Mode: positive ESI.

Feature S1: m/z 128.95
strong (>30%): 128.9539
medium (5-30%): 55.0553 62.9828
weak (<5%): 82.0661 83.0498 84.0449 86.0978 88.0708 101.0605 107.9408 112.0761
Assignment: Not annotated. Retention 33.9 min.

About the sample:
Source: Caulobacter_sp
MS platform: Q Exactive
Preparation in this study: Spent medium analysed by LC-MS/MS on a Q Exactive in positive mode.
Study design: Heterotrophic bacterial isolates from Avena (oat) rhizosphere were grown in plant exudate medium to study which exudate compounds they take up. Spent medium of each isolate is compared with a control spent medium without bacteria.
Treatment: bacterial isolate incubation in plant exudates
Strain: URHA0033
Material: spent medium
Method: Q Exactive, positive mode, LC-MS/MS
Study: Avena isolates exudates uptake
Keywords: Avena, isolates, exudates, uptake
